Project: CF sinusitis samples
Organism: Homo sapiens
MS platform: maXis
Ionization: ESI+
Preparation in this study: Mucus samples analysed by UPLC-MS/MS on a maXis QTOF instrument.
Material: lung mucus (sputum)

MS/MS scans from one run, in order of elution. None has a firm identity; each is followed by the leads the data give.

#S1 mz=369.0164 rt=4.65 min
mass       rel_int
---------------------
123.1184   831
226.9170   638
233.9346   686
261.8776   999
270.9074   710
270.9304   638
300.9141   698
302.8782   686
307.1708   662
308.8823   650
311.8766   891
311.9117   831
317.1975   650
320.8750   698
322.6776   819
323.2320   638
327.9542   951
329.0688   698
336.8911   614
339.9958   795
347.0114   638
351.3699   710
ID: Reads as inorganic or metal-containing ion.

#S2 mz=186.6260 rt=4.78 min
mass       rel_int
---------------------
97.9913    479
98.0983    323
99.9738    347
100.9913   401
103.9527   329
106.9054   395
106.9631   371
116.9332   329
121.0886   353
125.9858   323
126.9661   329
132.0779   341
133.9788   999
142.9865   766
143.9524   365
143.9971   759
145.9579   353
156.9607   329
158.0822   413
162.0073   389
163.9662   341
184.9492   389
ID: Reads as inorganic or metal-containing ion.

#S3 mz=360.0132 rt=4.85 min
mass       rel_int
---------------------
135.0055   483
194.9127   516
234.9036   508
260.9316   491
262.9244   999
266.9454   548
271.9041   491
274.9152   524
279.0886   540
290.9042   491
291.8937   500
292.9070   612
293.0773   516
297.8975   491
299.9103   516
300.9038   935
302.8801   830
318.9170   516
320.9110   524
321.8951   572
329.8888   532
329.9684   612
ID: Reads as inorganic or metal-containing ion.

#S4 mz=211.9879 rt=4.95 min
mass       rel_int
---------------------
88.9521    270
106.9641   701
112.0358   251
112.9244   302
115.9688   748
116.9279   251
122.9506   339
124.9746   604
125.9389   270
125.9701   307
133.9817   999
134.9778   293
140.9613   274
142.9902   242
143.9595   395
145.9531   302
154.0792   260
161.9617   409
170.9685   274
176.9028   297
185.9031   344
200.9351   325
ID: Reads as inorganic or metal-containing ion.

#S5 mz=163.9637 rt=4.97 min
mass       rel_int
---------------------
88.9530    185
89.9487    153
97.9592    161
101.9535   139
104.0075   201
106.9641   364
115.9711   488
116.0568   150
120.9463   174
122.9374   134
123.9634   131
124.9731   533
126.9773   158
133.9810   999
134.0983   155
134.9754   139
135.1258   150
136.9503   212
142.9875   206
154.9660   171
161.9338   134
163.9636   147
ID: Reads as inorganic or metal-containing ion.

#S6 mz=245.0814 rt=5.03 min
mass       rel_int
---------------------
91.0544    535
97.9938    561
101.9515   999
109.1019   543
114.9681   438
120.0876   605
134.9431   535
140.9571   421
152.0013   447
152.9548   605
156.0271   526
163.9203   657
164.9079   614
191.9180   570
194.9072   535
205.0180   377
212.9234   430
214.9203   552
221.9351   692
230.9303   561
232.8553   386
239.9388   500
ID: No confident formula. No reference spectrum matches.

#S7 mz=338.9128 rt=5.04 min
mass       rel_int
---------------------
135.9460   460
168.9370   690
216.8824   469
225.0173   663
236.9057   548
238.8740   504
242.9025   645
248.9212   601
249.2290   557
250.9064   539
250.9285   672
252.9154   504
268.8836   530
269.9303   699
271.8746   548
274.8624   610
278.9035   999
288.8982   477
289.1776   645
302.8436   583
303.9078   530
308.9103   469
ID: Reads as inorganic or metal-containing ion.

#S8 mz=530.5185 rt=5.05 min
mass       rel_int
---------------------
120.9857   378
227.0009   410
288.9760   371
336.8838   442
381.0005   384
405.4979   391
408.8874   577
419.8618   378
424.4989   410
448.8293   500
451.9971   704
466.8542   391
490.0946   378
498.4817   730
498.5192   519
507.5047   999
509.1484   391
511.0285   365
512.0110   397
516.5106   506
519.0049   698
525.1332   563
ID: Reads as inorganic or metal-containing ion.

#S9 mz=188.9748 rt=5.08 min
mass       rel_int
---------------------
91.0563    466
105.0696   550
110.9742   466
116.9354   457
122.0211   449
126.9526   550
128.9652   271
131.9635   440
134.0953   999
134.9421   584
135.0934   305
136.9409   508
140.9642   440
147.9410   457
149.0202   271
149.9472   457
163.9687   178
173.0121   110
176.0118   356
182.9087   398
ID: Reads as inorganic or metal-containing ion.

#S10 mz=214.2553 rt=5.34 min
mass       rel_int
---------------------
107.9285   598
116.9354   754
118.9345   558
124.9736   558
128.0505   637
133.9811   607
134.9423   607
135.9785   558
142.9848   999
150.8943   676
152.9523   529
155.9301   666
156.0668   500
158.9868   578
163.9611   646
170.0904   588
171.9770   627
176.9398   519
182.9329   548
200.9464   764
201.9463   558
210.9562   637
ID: No confident formula. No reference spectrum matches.

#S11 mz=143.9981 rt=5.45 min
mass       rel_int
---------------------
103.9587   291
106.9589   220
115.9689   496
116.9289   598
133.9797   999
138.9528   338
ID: Reads as inorganic or metal-containing ion.

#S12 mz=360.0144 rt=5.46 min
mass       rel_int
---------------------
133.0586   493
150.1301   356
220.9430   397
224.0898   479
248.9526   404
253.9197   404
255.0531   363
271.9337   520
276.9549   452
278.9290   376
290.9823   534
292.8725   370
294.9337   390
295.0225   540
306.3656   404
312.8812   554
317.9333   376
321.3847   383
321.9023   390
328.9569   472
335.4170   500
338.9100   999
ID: Reads as inorganic or metal-containing ion.

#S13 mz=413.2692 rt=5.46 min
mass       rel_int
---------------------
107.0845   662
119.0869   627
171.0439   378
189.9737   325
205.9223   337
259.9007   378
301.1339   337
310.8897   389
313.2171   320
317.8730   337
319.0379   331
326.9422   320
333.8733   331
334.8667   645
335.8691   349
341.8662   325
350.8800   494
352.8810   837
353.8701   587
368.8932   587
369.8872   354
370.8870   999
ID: No confident formula. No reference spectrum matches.

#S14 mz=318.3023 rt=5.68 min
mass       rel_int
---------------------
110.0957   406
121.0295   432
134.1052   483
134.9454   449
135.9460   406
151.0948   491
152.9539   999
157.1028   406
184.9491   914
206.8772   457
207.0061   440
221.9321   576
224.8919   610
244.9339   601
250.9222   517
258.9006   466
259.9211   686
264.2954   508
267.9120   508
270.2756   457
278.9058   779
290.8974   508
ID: Ion formula probably C18H40NO3+. Some main peaks are unassigned, so the spectrum may be mixed.

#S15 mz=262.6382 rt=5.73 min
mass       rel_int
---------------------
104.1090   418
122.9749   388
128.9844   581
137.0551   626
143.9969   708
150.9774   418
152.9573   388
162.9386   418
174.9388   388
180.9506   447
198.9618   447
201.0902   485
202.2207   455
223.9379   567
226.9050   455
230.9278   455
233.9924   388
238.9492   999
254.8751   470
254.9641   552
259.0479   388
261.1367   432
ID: Reads as inorganic or metal-containing ion.
